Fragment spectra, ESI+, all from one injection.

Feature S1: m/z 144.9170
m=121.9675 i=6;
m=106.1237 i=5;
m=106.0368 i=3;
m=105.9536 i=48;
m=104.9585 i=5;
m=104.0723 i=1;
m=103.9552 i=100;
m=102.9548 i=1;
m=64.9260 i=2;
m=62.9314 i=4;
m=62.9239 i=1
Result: Likely inorganic or metal-containing ion. Eluted at 461 s.

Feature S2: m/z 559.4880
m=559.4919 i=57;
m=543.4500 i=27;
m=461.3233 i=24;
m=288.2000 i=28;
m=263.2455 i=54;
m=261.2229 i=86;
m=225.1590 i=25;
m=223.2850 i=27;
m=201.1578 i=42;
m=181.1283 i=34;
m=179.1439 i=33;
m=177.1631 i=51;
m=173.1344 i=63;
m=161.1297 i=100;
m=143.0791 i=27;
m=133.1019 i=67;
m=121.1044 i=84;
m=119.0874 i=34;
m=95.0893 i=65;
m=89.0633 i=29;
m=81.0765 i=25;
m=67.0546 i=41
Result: Low-mass fragments fit 133.1019 C10H13+, 67.0546 C5H7+. No confident formula. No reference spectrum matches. Eluted at 462 s.

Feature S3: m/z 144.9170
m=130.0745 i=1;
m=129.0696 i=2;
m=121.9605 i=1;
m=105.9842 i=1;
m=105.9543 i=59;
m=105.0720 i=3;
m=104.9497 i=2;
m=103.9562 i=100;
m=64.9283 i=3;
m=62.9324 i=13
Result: Likely inorganic or metal-containing ion. Eluted at 463 s.

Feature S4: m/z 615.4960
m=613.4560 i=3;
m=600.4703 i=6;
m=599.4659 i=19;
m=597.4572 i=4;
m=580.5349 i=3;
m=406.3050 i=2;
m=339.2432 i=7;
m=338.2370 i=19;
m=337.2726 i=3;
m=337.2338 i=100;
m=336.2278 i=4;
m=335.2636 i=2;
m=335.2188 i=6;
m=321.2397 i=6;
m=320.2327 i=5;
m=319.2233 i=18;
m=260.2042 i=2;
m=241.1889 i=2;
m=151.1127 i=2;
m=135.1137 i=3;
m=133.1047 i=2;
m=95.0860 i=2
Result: Tentative formulas, best first: C34H67N2O7+ (74% of fragment height). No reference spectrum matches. Eluted at 463 s.

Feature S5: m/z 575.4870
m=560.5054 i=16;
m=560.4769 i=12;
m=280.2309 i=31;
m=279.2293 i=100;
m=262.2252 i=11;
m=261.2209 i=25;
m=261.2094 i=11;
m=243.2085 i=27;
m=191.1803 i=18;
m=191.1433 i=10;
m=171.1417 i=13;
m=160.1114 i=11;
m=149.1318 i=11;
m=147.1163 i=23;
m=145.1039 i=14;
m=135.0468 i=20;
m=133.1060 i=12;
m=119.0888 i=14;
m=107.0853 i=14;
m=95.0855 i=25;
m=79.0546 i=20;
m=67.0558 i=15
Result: Low-mass fragments fit 107.0853 C8H11+, 95.0855 C7H11+, 79.0546 C6H7+. No confident formula. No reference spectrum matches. Eluted at 464 s.

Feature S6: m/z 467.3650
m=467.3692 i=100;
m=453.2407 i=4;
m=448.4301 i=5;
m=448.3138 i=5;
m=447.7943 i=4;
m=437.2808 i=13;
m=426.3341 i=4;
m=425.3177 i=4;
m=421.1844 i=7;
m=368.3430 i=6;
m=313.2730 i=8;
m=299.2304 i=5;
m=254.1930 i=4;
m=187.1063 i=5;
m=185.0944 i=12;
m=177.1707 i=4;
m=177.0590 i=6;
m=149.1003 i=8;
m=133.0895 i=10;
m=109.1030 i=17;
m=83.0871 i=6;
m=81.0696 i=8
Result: Precursor loses C3H6 to 425.3177. Low-mass fragments fit 81.0696 C6H9+. No confident formula. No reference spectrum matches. Eluted at 464 s.

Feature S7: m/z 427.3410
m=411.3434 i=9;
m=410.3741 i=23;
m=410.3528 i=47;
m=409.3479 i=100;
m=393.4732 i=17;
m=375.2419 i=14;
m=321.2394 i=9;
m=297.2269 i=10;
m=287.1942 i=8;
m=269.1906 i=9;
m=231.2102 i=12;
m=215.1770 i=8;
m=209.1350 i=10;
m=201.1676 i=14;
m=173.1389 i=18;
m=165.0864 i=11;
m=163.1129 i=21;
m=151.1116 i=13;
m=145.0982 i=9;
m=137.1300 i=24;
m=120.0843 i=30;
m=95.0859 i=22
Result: Low-mass fragments fit 95.0859 C7H11+. No confident formula. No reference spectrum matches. Eluted at 464 s.

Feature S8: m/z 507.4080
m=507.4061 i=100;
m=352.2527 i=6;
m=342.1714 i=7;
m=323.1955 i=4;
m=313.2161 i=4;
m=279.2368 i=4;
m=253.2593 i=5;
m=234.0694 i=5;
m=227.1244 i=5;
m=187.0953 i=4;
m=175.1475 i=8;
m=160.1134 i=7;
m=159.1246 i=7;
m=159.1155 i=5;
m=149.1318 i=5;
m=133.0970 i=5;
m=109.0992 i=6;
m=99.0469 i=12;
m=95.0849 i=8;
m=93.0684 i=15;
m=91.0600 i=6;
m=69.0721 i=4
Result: Low-mass fragments fit 159.1246 C6H15N4O+, 133.0970 C5H13N2O2+. No confident formula. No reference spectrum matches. Eluted at 465 s.

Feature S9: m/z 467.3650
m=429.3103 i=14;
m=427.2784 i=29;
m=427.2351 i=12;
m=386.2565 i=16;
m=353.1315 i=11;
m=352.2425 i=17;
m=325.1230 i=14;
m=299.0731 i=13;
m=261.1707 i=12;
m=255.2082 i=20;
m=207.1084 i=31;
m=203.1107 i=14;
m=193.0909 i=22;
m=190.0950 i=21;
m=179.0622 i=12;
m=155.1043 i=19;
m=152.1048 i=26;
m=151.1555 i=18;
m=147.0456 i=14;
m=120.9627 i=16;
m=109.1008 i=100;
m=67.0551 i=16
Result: Low-mass fragments fit 109.1008 C8H13+, 67.0551 C5H7+. No confident formula. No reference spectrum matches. Eluted at 465 s.

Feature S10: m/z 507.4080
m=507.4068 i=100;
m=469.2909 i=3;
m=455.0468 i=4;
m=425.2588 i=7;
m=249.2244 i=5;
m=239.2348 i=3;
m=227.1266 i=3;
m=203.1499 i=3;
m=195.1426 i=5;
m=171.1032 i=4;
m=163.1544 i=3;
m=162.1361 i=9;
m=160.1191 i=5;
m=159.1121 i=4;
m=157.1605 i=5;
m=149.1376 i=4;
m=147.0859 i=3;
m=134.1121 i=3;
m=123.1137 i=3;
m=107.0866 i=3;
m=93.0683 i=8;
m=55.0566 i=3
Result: No confident formula. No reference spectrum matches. Eluted at 466 s.

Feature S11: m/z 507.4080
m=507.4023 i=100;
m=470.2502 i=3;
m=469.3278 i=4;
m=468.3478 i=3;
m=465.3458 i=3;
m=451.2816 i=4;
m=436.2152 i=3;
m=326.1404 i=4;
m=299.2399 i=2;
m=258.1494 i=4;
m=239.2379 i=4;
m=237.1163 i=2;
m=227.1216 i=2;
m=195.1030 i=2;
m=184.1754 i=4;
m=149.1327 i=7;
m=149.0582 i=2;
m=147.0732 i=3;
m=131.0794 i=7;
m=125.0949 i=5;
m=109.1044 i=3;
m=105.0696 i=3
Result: Low-mass fragments fit 149.1327 C11H17+, 105.0696 C8H9+. No confident formula. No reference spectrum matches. Eluted at 467 s.

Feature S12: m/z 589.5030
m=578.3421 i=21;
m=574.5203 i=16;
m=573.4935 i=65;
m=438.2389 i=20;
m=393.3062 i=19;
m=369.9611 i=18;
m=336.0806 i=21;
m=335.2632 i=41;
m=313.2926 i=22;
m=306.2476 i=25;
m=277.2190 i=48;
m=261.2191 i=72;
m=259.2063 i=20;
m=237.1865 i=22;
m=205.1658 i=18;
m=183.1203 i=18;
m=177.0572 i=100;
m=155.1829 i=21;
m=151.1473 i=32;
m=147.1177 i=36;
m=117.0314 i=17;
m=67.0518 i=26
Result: Low-mass fragments fit 147.1177 C11H15+. No confident formula. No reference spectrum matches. Eluted at 467 s.

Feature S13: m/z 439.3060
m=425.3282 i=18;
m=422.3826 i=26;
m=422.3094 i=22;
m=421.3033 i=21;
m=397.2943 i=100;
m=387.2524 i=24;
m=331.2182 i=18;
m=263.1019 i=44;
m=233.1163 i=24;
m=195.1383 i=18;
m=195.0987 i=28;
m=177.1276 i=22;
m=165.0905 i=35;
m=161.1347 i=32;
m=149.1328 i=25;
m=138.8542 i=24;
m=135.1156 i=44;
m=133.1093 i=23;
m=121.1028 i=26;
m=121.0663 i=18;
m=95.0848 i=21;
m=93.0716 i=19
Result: Precursor loses C2H2O to 397.2943. Low-mass fragments fit 149.1328 C11H17+. No confident formula. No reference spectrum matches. Eluted at 468 s.

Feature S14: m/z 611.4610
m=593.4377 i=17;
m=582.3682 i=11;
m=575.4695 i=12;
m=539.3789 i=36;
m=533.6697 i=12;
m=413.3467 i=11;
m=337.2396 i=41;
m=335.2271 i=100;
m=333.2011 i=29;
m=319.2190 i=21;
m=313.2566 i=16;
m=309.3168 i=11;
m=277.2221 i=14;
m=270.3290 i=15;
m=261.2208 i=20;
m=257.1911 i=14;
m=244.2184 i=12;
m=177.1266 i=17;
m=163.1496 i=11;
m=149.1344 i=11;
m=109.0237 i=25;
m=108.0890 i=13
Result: No confident formula. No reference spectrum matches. Eluted at 469 s.

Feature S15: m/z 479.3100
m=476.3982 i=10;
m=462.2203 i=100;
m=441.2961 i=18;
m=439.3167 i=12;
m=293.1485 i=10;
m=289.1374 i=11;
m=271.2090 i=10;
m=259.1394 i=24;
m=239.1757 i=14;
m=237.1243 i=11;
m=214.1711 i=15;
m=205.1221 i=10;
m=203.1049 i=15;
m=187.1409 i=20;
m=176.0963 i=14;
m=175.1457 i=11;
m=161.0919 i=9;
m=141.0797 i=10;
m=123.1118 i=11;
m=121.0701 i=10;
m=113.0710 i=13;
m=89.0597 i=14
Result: Low-mass fragments fit 161.0919 C6H13N2O3+, 113.0710 C5H9N2O+, 89.0597 C4H9O2+. No confident formula. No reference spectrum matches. Eluted at 470 s.

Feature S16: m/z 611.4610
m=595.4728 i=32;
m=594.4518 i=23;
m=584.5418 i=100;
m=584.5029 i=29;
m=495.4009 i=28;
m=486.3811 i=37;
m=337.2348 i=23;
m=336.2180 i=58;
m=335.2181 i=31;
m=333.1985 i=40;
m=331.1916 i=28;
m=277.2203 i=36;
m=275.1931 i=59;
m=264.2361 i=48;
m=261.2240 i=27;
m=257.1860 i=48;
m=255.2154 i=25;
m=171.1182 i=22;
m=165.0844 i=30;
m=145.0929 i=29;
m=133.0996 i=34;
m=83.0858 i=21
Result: Low-mass fragments fit 83.0858 C6H11+. No confident formula. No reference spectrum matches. Eluted at 470 s.

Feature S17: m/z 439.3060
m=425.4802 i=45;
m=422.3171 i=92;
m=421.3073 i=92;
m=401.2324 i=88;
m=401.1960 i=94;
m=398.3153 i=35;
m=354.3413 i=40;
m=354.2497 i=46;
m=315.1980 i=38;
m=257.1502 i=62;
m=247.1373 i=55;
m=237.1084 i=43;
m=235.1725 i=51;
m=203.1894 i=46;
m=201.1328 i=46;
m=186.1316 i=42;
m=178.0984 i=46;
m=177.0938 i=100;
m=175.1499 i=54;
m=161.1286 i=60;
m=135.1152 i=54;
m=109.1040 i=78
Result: No confident formula. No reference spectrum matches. Eluted at 470 s.

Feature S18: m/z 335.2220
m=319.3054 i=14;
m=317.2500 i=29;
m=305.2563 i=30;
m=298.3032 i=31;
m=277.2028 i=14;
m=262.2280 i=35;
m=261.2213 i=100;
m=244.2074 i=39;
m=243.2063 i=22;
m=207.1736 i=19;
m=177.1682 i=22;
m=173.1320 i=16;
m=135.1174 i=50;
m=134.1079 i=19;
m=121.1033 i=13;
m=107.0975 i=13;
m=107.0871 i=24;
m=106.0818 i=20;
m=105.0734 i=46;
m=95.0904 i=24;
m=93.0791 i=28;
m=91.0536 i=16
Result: Ion formula C20H31O4+; adduct and structure open. Eluted at 472 s.

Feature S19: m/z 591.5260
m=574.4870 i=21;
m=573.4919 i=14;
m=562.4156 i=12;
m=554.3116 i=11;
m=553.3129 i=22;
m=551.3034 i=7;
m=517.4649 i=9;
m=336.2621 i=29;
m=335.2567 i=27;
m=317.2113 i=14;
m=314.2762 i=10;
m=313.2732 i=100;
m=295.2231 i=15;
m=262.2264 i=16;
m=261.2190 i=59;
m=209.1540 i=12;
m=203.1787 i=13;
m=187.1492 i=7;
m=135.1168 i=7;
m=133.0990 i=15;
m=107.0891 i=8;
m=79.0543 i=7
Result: Low-mass fragments fit 135.1168 C10H15+, 79.0543 C6H7+. No confident formula. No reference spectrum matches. Eluted at 472 s.

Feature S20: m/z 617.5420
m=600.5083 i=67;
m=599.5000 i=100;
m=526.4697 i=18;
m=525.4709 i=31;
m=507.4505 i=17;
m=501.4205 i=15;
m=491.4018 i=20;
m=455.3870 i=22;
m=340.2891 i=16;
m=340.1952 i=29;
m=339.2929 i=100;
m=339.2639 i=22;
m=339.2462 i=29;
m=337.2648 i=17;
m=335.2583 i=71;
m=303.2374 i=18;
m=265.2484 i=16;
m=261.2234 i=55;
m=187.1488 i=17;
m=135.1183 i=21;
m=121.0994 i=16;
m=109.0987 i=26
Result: No confident formula. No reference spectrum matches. Eluted at 473 s.

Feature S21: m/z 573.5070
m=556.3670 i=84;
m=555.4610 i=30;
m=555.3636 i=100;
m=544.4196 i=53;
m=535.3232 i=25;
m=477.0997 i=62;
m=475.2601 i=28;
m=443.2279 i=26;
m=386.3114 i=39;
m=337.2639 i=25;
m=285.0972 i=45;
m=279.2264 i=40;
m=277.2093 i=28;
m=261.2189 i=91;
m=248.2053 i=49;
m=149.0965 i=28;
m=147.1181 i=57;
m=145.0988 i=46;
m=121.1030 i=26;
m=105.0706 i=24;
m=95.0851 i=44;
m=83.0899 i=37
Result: Low-mass fragments fit 149.0965 C10H13O+, 105.0706 C8H9+, 95.0851 C7H11+. No confident formula. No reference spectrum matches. Eluted at 473 s.

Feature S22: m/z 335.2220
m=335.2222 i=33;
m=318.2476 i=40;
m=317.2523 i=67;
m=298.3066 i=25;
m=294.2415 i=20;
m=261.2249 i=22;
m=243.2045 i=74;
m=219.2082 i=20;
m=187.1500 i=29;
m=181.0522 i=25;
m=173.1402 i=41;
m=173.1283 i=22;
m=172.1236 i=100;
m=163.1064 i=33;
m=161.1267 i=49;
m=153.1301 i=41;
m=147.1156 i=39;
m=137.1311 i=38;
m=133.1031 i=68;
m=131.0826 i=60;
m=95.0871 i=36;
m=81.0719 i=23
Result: Best ion formula, uncertain: C20H31O4+. Eluted at 473 s.

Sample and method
Source: Lecanicillium psalliotae
Instrument: Xevo TQ MS
Medium: oats
Strain: H35
Data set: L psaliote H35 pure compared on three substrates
